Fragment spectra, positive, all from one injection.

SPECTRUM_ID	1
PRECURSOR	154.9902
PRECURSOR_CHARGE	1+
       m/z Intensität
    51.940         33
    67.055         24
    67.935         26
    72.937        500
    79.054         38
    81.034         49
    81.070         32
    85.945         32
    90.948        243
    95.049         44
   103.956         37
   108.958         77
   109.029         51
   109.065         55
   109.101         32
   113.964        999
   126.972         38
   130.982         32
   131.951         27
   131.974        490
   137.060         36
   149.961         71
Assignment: Likely inorganic or metal-containing ion. Retention time: 74 s.

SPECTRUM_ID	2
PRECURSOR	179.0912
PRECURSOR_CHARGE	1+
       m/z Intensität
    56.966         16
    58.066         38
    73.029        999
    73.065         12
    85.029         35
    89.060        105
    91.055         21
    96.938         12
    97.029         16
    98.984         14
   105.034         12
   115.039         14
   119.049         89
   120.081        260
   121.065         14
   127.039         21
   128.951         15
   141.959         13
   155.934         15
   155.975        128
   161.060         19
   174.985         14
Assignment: Formula candidates: C7H15O5+, score 0.68. Top candidate: [M+H]+ of C7H14O5. If C7H15O5+: fragments: 89.060 C4H9O2+, 73.029 C3H5O2+. Retention time: 81 s.

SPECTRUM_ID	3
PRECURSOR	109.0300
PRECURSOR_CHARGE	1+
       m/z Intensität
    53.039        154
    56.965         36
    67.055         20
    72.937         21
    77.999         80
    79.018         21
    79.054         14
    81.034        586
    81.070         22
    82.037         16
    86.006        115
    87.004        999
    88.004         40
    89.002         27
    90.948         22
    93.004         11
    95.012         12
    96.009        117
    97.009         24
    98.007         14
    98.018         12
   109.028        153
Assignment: Ion C6H5O2+, likely [M+H]+ of C6H4O2; structure open. Some main peaks are unassigned, so the spectrum may be mixed. Retention time: 77 s.

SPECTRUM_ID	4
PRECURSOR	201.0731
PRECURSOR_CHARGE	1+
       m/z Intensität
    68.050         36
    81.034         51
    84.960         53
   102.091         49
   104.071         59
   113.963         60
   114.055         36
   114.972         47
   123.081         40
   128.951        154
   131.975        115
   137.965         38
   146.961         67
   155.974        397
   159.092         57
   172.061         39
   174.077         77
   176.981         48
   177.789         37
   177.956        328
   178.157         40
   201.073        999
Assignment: Likely inorganic or metal-containing ion. Retention time: 70 s.

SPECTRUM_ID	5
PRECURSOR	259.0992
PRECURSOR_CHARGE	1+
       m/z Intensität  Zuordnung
    53.039         82    C4H5+
    57.034         21
    58.066         15
    71.050         26
    81.034        999   C5H5O+
    84.082         12
    86.097         30
    99.044        383  C5H7O2+
   122.137         11
   136.076         22
   166.025         13
   191.050         21
   197.081        605 C10H13O4+
   198.084         12
   242.064         14
Assignment: Best ion formula, uncertain: C12H19O4S+. This ion alone may not settle the call. Retention time: 70 s.

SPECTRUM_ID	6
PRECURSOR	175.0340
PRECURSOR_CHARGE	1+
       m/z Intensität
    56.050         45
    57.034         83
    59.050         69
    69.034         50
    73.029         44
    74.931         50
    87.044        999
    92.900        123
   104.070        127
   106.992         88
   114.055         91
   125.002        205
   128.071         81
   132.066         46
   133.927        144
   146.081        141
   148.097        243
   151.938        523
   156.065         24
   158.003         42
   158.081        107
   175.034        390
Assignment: Likely inorganic or metal-containing ion. A better scan would help confirm this. Retention time: 70 s.

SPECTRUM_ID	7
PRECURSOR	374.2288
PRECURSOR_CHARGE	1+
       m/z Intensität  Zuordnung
    69.070         11
    70.065         30
    72.081         24
    84.045         27
    84.081         23
    86.096        999  C5H12N+
    87.100         26
    89.060         13
   102.055         29
   129.102         37
   130.050         14
   148.060        108 C5H10NO4+
   199.180        361 C11H23N2O+
   200.185         24
   227.175        148 C12H23N2O2+
   228.179         11
   261.144        128 C11H21N2O5+
Assignment: Tentatively Ile-Ile-Glu, CCC(C)C(N)C(=O)NC(C(=O)NC(CCC(=O)O)C(=O)O)C(C)CC or a related isomer (C17H31N3O6, [M+H]+). Retention time: 84 s.
Chance of each structure for C17H31N3O6 [M+H]+: 17% Ile-Ile-Glu, CCC(C)C(N)C(=O)NC(C(=O)NC(CCC(=O)O)C(=O)O)C(C)CC; 10% Leu-Leu-Glu, CC(C)CC(N)C(=O)NC(CC(C)C)C(=O)NC(CCC(=O)O)C(=O)O; 7% Ile-Leu-Glu, CCC(C)C(N)C(=O)NC(CC(C)C)C(=O)NC(CCC(=O)O)C(=O)O; 5% Leu-Ile-Glu, CCC(C)C(NC(=O)C(N)CC(C)C)C(=O)NC(CCC(=O)O)C(=O)O; 61% not listed

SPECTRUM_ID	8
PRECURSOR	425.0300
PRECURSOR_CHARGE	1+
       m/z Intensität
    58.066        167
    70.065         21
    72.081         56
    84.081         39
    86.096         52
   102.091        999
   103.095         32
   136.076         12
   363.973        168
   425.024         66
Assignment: Formula candidates: C12H13N2O15+, score 0.34. By mass alone: 102.091 C5H12NO+, 86.096 C5H12N+, 72.081 C4H10N+, 58.066 C3H8N+. Retention time: 83 s.

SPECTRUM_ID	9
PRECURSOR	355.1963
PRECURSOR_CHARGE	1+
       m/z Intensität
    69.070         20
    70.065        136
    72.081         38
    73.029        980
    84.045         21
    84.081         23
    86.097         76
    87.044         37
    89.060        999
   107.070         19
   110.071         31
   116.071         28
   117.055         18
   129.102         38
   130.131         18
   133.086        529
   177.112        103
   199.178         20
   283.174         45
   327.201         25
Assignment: Formula candidates: C16H27N4O5+, score 0.37. By mass alone: 133.086 C6H13O3+, 89.060 C4H9O2+, 86.097 C5H12N+, 73.029 C3H5O2+, 70.065 C4H8N+. Often a marker: 133.086 (polyethylene glycol unit), 89.060 (polyethylene glycol unit); isomers are possible. Retention time: 83 s.

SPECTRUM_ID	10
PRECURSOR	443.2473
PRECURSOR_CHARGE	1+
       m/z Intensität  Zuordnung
    58.066        300   C3H8N+
    70.065        866   C4H8N+
    72.081        413  C4H10N+
    73.029        999  C3H5O2+
    73.999         31
    86.097        331  C5H12N+
    87.044         38
    89.060        787  C4H9O2+
   102.055         62 C4H8NO2+
   116.071         45 C5H10NO2+
   133.086        429 C6H13O3+
   171.149         51 C9H19N2O+
   175.034         47 C5H7N2O5+
   177.112         53
   199.143         47 C10H19N2O2+
   201.123         61 C9H17N2O3+
   215.139        887 C10H19N2O3+
   216.143         48
   217.118         51 C9H17N2O4+
   229.118         56 C10H17N2O4+
   229.155         43 C11H21N2O3+
Assignment: Ion C20H35N4O7+, likely [M+H]+ of C20H34N4O7; structure open. A better scan would help confirm this. Retention time: 80 s.

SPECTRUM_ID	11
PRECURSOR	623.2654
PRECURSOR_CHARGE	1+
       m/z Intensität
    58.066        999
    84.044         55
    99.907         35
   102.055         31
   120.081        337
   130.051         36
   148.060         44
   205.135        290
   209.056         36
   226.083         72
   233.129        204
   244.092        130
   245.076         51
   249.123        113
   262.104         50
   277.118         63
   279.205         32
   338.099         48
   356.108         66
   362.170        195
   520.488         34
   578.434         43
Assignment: By mass alone: 120.081 C8H10N+, 84.044 C4H6NO+, 58.066 C3H8N+. Often a marker: 120.081 (phenylalanine immonium); isomers are possible. Retention time: 78 s.

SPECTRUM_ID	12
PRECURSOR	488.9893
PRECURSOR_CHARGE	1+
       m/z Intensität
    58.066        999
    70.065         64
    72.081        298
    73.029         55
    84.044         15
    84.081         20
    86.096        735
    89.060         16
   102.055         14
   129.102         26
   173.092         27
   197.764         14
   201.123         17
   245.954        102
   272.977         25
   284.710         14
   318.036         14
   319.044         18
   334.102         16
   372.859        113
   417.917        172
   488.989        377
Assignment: By mass alone: 86.096 C5H12N+, 73.029 C3H5O2+, 72.081 C4H10N+, 70.065 C4H8N+, 58.066 C3H8N+. Often a marker: 86.096 (leucine or isoleucine immonium); isomers are possible. Retention time: 82 s.

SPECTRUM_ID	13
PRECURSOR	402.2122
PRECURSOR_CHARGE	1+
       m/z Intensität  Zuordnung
    70.065        253   C4H8N+
    72.081        304  C4H10N+
    74.060         52  C3H8NO+
    84.044        183  C4H6NO+
    84.081        138  C5H10N+
    86.097        399  C5H12N+
    88.039         44 C3H6NO2+
   102.055        118 C4H8NO2+
   106.065        109   C7H8N+
   110.071        137  C5H8N3+
   129.102        155 C6H13N2O+
   130.050         45 C5H8NO3+
   132.066        129 C5H10NO3+
   196.097        114 C10H14NO3+
   200.089         37
   202.108        161
   298.164        999 C13H22N4O4+•
   299.167         45
   326.158        126
   352.177        112 C19H22N5O2+
   384.201        135 C20H26N5O3+
   402.212        558 precursor
Assignment: Best ion formula, uncertain: C20H28N5O4+. This ion alone may not settle the call. Retention time: 86 s.

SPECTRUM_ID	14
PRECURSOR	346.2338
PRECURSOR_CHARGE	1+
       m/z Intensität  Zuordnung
    69.070         24
    70.065         20
    72.081         25
    80.948         14
    86.096        999  C5H12N+
    87.100         24
   110.071         19
   120.065         25
   129.102         15
   199.180        357 C11H23N2O+
   200.184         15
   215.139         65 C10H19N2O3+
   227.176        133 C12H23N2O2+
   233.149         57 C10H21N2O4+
   243.133         14
   328.223         25
Assignment: Tentatively Leu-Leu-Thr, CC(C)CC(N)C(=O)NC(CC(C)C)C(=O)NC(C(=O)O)C(C)O or a related isomer (C16H31N3O5, [M+H]+). Retention time: 84 s.

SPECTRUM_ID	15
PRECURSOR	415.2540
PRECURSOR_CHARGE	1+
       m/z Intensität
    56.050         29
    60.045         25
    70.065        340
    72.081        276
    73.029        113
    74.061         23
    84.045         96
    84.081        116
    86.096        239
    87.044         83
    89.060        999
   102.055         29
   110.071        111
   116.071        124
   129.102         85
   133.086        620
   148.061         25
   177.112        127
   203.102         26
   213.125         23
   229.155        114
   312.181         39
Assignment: Formula candidates: C19H35N4O6+, score 0.28. By mass alone: 133.086 C6H13O3+, 129.102 C6H13N2O+, 116.071 C5H10NO2+, 110.071 C5H8N3+, 89.060 C4H9O2+, 87.044 C4H7O2+, 86.096 C5H12N+, 84.081 C5H10N+, 84.045 C4H6NO+, 73.029 C3H5O2+, 72.081 C4H10N+, 70.065 C4H8N+. Often a marker: 133.086 (polyethylene glycol unit), 89.060 (polyethylene glycol unit), 86.096 (leucine or isoleucine immonium); isomers are possible. Retention time: 88 s.

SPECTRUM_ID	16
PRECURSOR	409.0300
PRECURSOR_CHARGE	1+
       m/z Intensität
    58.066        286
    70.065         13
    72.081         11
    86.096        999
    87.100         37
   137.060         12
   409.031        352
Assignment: Formula candidates: C20H13N2O4S2+, score 0.54; C18H19BrClN2O2+, score 0.36. Top candidate: [M+H]+ of C20H12N2O4S2. By mass alone: 86.096 C5H12N+, 58.066 C3H8N+. Often a marker: 86.096 (leucine or isoleucine immonium); isomers are possible. Retention time: 85 s.

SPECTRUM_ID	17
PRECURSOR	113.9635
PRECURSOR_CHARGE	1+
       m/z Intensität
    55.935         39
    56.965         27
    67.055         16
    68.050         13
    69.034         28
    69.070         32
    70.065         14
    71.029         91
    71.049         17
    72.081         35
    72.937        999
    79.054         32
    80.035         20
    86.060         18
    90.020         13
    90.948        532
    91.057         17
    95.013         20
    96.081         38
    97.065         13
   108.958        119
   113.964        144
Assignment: Reads as iron adduct ion (FeC2H4NO+). Retention time: 69 s.

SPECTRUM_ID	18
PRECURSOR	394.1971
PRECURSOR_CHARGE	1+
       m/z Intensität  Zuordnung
    58.066         80   C3H8N+
    70.065        118   C4H8N+
    72.081        644  C4H10N+
    74.060         19
    84.045         64  C4H6NO+
    84.081         27
    86.096        191  C5H12N+
    87.044         18
    88.039         16
   110.071         33
   116.071         18
   120.081        999  C8H10N+
   121.084         30
   129.102         26
   136.075         19
   148.060        133 C5H10NO4+
   219.149        610 C13H19N2O+
   247.145        177 C14H19N2O2+
   295.129        143 C14H19N2O5+
   323.939         25
   368.423         18
   375.867         19
Assignment: Ion C19H28N3O6+, likely [M+H]+ of C19H27N3O6; structure open. A better scan would help confirm this. Retention time: 84 s.
Chance of each structure for C19H27N3O6 [M+H]+: 19% Phe-Val-Glu, CC(C)C(NC(=O)C(N)Cc1ccccc1)C(=O)NC(CCC(=O)O)C(=O)O; 4% Val-Phe-Glu, CC(C)C(N)C(=O)NC(Cc1ccccc1)C(=O)NC(CCC(=O)O)C(=O)O; 77% not listed

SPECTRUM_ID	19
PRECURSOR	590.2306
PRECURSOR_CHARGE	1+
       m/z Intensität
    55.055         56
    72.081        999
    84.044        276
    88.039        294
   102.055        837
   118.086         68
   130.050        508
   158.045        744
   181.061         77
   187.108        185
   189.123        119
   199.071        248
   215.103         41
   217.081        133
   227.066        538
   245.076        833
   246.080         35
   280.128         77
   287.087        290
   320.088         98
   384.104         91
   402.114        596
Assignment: By mass alone: 130.050 C5H8NO3+, 118.086 C5H12NO2+, 102.055 C4H8NO2+, 88.039 C3H6NO2+, 84.044 C4H6NO+, 72.081 C4H10N+, 55.055 C4H7+. Often a marker: 84.044 (glutamate or glutamine fragment); isomers are possible. Retention time: 85 s.

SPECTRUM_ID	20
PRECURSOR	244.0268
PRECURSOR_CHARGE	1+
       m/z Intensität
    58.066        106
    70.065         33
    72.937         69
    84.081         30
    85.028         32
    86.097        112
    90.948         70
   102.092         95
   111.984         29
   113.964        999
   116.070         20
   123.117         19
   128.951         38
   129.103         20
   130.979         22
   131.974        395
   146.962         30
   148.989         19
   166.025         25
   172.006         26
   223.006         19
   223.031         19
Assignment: Likely inorganic or metal-containing ion. Retention time: 75 s.

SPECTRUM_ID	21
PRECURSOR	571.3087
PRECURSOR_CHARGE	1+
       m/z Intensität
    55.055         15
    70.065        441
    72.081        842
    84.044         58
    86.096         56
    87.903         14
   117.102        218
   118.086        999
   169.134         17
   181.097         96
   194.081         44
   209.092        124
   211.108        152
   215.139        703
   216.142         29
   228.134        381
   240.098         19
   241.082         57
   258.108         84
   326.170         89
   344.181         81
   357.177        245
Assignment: By mass alone: 118.086 C5H12NO2+, 117.102 C5H13N2O+, 86.096 C5H12N+, 84.044 C4H6NO+, 72.081 C4H10N+, 70.065 C4H8N+. Often a marker: 70.065 (proline immonium); isomers are possible. Retention time: 84 s.

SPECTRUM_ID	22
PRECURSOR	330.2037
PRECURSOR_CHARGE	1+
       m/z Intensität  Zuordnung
    58.066         54   C3H8N+
    70.065        641   C4H8N+
    72.081        299  C4H10N+
    74.060        137  C3H8NO+
    80.948         41
    84.045        124  C4H6NO+
    84.081        168  C5H10N+
    86.096        999  C5H12N+
    87.100         36
    89.060        100  C4H9O2+
   101.071        118 C4H9N2O+
   110.071        261  C5H8N3+
   116.071        916 C5H10NO2+
   118.086         50 C5H12NO2+
   129.102        137 C6H13N2O+
   143.118         42 C7H15N2O+
   171.967         38
   173.092         38
   187.109         56
   187.144        869 C9H19N2O2+
   215.139        151 C10H19N2O3+
   312.144         34
Assignment: Ion C15H28N3O5+, likely [M+H]+ of C15H27N3O5; structure open. Class: Carboxylic acids and derivatives. Retention time: 87 s.
Chance of each structure for C15H27N3O5 [M+H]+: 18% Thr-Ile-Pro, CCC(C)C(NC(=O)C(N)C(C)O)C(=O)N1CCCC1C(=O)O; 4% Thr-Pro-Ile, CCC(C)C(NC(=O)C1CCCN1C(=O)C(N)C(C)O)C(=O)O; 78% not listed

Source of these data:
Source given for the study: environmental samples
Instrument: Q Exactive
Preparation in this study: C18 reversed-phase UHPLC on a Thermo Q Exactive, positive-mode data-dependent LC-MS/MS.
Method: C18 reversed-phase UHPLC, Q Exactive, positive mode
Project: EMP 500 Metabolomics
